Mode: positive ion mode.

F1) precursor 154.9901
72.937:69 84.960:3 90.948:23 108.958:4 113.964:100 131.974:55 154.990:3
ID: Likely inorganic or metal-containing ion. Eluted at 5.2 min.

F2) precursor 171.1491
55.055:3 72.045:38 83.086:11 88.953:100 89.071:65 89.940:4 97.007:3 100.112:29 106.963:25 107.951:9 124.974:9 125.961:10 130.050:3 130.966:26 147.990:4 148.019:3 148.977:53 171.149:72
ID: Likely formula C9H18N2O ([M+H]+, ion C9H19N2O+). Eluted at 5.2 min.

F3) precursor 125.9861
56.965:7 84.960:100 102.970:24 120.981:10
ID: Likely calcium adduct ion: CaC3H4NO2+. Eluted at 5.5 min.

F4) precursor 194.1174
58.066:17[C3H8N+] 107.049:3[C7H7O+] 135.044:57[C8H7O2+] 136.048:2 194.118:100[C11H16NO2+ (precursor)]
ID: [M]+ of C11H16NO2; best candidate, uncertain: (4-carboxyphenyl)methyl-trimethylazanium, C[N+](C)(C)Cc1ccc(C(=O)O)cc1. Eluted at 5.6 min.
Chance of each structure for C11H16NO2 [M]+: 58% (4-carboxyphenyl)methyl-trimethylazanium, C[N+](C)(C)Cc1ccc(C(=O)O)cc1; 6% (3-carboxyphenyl)methyl-trimethylazanium, C[N+](C)(C)Cc1cccc(C(=O)O)c1; 36% something else

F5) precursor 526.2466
81.070:4 95.086:8[C7H11+] 107.086:3 109.101:2 121.101:2 123.117:6[C9H15+] 126.022:13[C2H8NO3S+] 140.068:18 151.076:6[C9H11O2+] 154.063:2 161.132:2 169.086:3 191.070:2 197.081:100[C10H13O4+] 198.084:3 231.102:3 237.112:6[C13H17O4+]
ID: Tentative composition C26H40NO8S+. This scan alone may not settle the call. Eluted at 5.2 min.
Chance of each structure for C26H39NO8S [M+H]+: 10% COc1c(O)c(C)c(CC=C(C)CCC=C(C)CCC=C(C)C(=O)NCCS(=O)(=O)O)c(O)c1OC (in silico); 90% something else

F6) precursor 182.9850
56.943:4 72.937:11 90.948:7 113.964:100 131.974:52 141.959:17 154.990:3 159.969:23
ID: Likely inorganic or metal-containing ion. Eluted at 5.2 min.

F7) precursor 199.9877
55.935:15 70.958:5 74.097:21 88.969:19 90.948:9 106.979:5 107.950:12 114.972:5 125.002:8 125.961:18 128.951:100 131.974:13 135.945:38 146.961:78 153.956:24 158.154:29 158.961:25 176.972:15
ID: Likely inorganic or metal-containing ion. Eluted at 5.6 min.

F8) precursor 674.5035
57.034:10[C3H5O+] 59.050:100[C3H7O+] 115.076:3 117.091:33[C6H13O2+] 124.940:2 175.132:15[C9H19O3+] 184.776:3 218.267:2 233.175:4 624.163:3
ID: Likely PPG (11), CC(O)COC(C)COC(C)COC(C)COC(C)COC(C)COC(C)COC(C)COC(C)COC(C)COC(C)CO (C33H68O12, [M+NH4]+). Likely class: Organooxygen compounds. Eluted at 5.6 min.
Chance of each structure for C33H68O12 [M+NH4]+: 82% PPG (11), CC(O)COC(C)COC(C)COC(C)COC(C)COC(C)COC(C)COC(C)COC(C)COC(C)COC(C)CO; 18% something else

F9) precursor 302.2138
67.055:27[C5H7+] 69.070:13[C5H9+] 81.070:31[C6H9+] 83.086:14[C6H11+] 93.070:8[C7H9+] 95.085:43[C7H11+] 97.101:9[C7H13+] 109.101:46[C8H13+] 119.086:7[C9H11+] 123.117:10[C9H15+] 133.102:14[C10H13+] 147.117:14[C11H15+] 161.133:9[C12H17+] 165.164:100[C12H21+] 180.101:13 189.164:74[C14H21+] 207.175:27[C14H23O+] 285.187:11[C16H29O2S+]
ID: Tentative composition C16H32NO2S+. Eluted at 5.2 min.

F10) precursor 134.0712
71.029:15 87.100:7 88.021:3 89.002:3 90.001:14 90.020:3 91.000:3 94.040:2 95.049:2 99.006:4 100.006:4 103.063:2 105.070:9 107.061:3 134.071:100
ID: Ion formula C7H8N3+; adduct and structure open. This scan alone may not settle the call. Eluted at 5.6 min.

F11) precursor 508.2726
81.070:6[C6H9+] 90.976:3 95.086:5[C7H11+] 107.086:3 109.101:3 126.022:57[C2H8NO3S+] 135.117:7[C10H15+] 147.118:4 149.096:4 151.075:100[C9H11O2+] 159.118:4[C12H15+] 177.128:6[C12H17O+] 191.107:18[C12H15O2+] 222.082:3 233.190:4[C16H25O+] 234.080:6[C9H16NO4S+] 290.141:4 358.206:5[C18H32NO4S+]
ID: Likely formula C27H41NO6S ([M+H]+, ion C27H42NO6S+). Eluted at 5.4 min.
Chance of each structure for C27H41NO6S [M+H]+: 21% CC(=CCCC1(C)CCc2cc(O)c(C)c(C)c2O1)CCC=C(C)CCC(=O)NCCS(=O)(=O)O (in silico); 79% something else

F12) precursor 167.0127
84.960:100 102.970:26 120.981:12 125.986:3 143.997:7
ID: Likely inorganic or metal-containing ion. Eluted at 5.3 min.

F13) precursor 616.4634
57.034:6[C3H5O+] 59.050:100[C3H7O+] 99.081:2 115.075:4[C6H11O2+] 117.091:54[C6H13O2+] 140.068:3 175.133:13[C9H19O3+] 233.174:3 392.386:2 440.985:3
ID: [M+NH4]+ of C30H62O11; best candidate, uncertain: PPG (10), CC(O)COC(C)COC(C)COC(C)COC(C)COC(C)COC(C)COC(C)COC(C)COC(C)CO. Likely class: Organooxygen compounds. Eluted at 5.3 min.
Chance of each structure for C30H62O11 [M+NH4]+: 68% PPG (10), CC(O)COC(C)COC(C)COC(C)COC(C)COC(C)COC(C)COC(C)COC(C)COC(C)CO; 6% CC(O)COC(C)COC(C)COC(C)COC(C)COCC(C)OCC(C)OCC(C)OCC(C)OCC(C)O; 26% something else

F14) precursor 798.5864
70.066:8[C4H8N+] 72.081:10[C4H10N+] 84.044:7[C4H6NO+] 86.097:21[C5H12N+] 129.146:6 207.251:6 280.733:7 309.256:45 337.252:10[C24H33O+] 355.263:43[C24H35O2+] 356.267:8 373.274:70[C24H37O3+] 391.285:100[C24H39O4+] 392.013:6 409.164:40[C24H25O6+] 413.271:8 600.001:6 690.797:6
ID: [2M+NH4]+ of C24H38O4; probably 12-Ketolithocholic acid, CC(CCC(=O)O)C1CCC2C3CCC4CC(O)CCC4(C)C3CC(=O)C12C or a near isomer. Likely class: Steroids and steroid derivatives. This ion alone may not settle the call. Eluted at 5.4 min.

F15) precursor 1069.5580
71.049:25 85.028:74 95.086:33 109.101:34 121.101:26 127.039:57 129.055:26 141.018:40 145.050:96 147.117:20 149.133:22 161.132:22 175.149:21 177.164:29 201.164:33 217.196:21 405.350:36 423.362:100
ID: Small ions: 161.132 C12H17+, 149.133 C11H17+, 147.117 C11H15+, 129.055 C6H9O3+, 127.039 C6H7O3+, 121.101 C9H13+, 109.101 C8H13+, 95.086 C7H11+, 85.028 C4H5O2+, 71.049 C4H7O+. No confident formula. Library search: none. Eluted at 5.3 min.

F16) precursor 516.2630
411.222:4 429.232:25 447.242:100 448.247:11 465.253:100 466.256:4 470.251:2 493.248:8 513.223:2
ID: Formula candidates: C25H42NO8S+ (76% of fragment height). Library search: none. Eluted at 5.4 min.

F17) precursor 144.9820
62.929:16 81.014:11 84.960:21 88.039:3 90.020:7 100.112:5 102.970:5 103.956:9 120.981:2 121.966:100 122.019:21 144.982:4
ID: Likely inorganic or metal-containing ion. Eluted at 5.7 min.

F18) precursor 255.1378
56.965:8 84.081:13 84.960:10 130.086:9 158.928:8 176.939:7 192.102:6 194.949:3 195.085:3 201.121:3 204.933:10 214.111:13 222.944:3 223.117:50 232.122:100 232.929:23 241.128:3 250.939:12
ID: Small ions: 84.081 C5H10N+. No confident formula. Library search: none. Eluted at 5.5 min.

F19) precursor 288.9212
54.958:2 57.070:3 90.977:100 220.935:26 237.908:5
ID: Likely inorganic or metal-containing ion. Eluted at 5.4 min.

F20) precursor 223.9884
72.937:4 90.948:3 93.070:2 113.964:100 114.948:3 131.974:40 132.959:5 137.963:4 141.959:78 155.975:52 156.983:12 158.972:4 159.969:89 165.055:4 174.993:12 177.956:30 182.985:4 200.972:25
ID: Likely inorganic or metal-containing ion. Eluted at 5.2 min.

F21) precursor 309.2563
69.070:7[C5H9+] 93.070:8[C7H9+] 95.085:8[C7H11+] 137.932:7 145.102:61[C11H13+] 149.133:29[C11H17+] 201.164:12[C15H21+] 280.007:7 309.258:100[C23H33+ (precursor)]
ID: Tentative composition C23H33+. May be an in-source fragment. Eluted at 5.4 min.

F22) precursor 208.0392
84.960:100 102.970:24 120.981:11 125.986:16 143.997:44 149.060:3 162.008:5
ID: Likely calcium adduct ion: CaC7H10N3O2+. Eluted at 5.3 min.

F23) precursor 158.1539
55.935:8 57.070:9[C4H9+] 88.969:2 90.948:3 90.977:5 97.007:4 102.091:46[C5H12NO+] 106.992:5 107.951:2 112.112:2[C7H14N+] 117.960:2 125.002:9 125.961:3 128.951:13 135.946:6 146.961:9 153.956:4 158.154:100[C9H20NO+ (precursor)]
ID: Likely formula C9H19NO ([M+H]+, ion C9H20NO+). Eluted at 5.6 min.
Chance of each structure for C9H19NO [M+H]+: 6% 3-methyl-N-(2-methylpropyl)butanamide, CC(C)CNC(=O)CC(C)C; 6% N-(2-methylpropyl)pentanamide, CCCCC(=O)NCC(C)C; 5% N,N-dibutylformamide, CCCCN(C=O)CCCC; 83% something else

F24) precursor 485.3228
51.921:3 95.086:4[C7H11+] 109.101:6[C8H13+] 118.918:4 137.060:27[C8H9O2+] 151.076:18[C9H11O2+] 173.133:5[C13H17+] 177.091:5[C11H13O2+] 191.107:5[C12H15O2+] 205.123:14[C13H17O2+] 209.116:5 231.139:4[C15H19O2+] 282.260:4 347.797:4 485.325:100[C28H46NaO5+ (precursor)]
ID: Tentative composition C28H46NaO5+. This ion alone may not settle the call. Eluted at 5.3 min.

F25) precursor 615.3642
140.068:9 146.060:7[C9H8NO+] 162.055:68[C9H8NO2+] 190.050:35[C10H8NO3+] 191.052:2 208.061:100[C10H10NO4+] 209.064:6 355.263:36[C24H35O2+] 356.265:3
ID: Tentative composition C34H51N2O8+. Likely class: Steroids and steroid derivatives. Eluted at 5.6 min.
